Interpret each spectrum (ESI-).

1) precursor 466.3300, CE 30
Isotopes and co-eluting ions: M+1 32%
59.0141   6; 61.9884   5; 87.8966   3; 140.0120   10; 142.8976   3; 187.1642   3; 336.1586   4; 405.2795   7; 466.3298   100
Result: Tentative composition C23H49NO6P-. It comes off at 4.7 min.

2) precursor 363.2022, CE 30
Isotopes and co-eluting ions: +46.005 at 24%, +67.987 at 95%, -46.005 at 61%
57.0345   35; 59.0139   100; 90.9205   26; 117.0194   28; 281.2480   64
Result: Tentative composition C17H31O8-. It comes off at 4.7 min.
Assigned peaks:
- 117.0194 C4H5O4-
- 59.0139 C2H3O2-
- 57.0345 C3H5O-

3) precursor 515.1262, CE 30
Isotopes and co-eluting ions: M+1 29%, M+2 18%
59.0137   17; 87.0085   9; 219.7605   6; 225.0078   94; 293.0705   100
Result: Tentative formulas, best first: C19H31O12S2-, score 0.08. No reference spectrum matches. It comes off at 4.7 min.

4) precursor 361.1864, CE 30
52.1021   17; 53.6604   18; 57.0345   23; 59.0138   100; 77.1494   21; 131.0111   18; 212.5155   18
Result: The ion is C17H29O8-. The spectrum may be mixed. It comes off at 4.7 min.
Assigned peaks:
- 59.0138 C2H3O2-
- 57.0345 C3H5O-

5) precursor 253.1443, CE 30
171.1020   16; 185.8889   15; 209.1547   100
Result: Ion C14H21O4-, likely [M-H]- of C14H22O4; structure open. The spectrum may be mixed. It comes off at 4.7 min.
Chance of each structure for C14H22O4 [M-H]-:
- C=C1C(=O)OC(CCCCCCCC)C1C(=O)O (26%)
- 4-methyl-2-octyl-5-oxo-2H-furan-3-carboxylic acid, CCCCCCCCC1OC(=O)C(C)=C1C(=O)O (4%)
- something else (70%)
Assigned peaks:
- 209.1547 C13H21O2- loss of CO2
- 171.1020 C9H15O3- loss of C5H6O

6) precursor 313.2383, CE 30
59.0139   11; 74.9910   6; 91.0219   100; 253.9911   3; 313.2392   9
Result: The ion is C18H33O4-. This scan alone may not settle the call. Some main peaks are unassigned, so the spectrum may be mixed. The spectrum may be mixed. It comes off at 4.7 min.

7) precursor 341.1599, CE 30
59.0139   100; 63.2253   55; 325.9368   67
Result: The ion is C17H25O7-. This scan alone may not settle the call. The spectrum may be mixed. It comes off at 4.7 min.

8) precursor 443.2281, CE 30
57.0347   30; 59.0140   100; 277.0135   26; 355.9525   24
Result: Tentative composition C22H35O9-. Another ion of the same compound would help confirm this. The spectrum may be mixed. It comes off at 4.7 min.
Assigned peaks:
- 59.0140 C2H3O2-
- 57.0347 C3H5O-

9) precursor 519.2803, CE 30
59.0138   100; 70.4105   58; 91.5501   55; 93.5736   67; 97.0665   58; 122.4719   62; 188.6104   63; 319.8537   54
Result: Tentative composition C25H43O11-. Another ion of the same compound would help confirm this. Some main peaks are unassigned, so the spectrum may be mixed. The spectrum may be mixed. It comes off at 4.7 min.

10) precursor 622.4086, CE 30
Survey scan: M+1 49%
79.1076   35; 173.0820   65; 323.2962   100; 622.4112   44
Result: Tentative composition C31H61NO9P-. This scan alone may not settle the call. It comes off at 4.7 min.
Assigned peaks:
- 622.4112 precursor
- 323.2962 C21H39O2-
- 173.0820 C8H13O4-

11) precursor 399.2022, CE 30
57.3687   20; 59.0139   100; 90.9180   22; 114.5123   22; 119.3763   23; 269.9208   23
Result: Tentative composition C20H31O8-. Some main peaks are unassigned, so the spectrum may be mixed. The spectrum may be mixed. It comes off at 4.7 min.

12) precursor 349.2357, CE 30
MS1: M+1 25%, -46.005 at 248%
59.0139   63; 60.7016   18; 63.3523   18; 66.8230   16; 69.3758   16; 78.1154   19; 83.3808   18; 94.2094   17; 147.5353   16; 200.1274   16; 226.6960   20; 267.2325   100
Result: The ion is C19H34NaO4-. Another ion of the same compound would help confirm this. Some main peaks are unassigned, so the spectrum may be mixed. It comes off at 4.7 min.

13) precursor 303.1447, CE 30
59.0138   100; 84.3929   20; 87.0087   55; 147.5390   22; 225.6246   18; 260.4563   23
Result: The ion is C14H23O7-. This scan alone may not settle the call. The spectrum may be mixed. It comes off at 4.7 min.
Assigned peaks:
- 87.0087 C3H3O3-
- 59.0138 C2H3O2-

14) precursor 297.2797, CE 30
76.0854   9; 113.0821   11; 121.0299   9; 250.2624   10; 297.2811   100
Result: Tentative composition C19H37O2-. The spectrum may be mixed. It comes off at 4.7 min.

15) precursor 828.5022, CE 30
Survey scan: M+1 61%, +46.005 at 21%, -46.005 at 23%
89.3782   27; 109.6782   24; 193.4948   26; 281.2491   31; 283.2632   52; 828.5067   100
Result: Tentative composition C43H75NO12P-. This scan alone may not settle the call. It comes off at 4.7 min.

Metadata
Source: Caenorhabditis elegans
Instrument: Thermo Orbitrap ID-X Tribrid
Method: negative mode lipidomics, C18
Genotype: wild type
Time: day 1 adult
Medium: NGM plates with OP50, 51 mM NaCl
Material: whole worms (day 1 adults)
Sample metadata: sample source: C.Elegans tissue
Dataset: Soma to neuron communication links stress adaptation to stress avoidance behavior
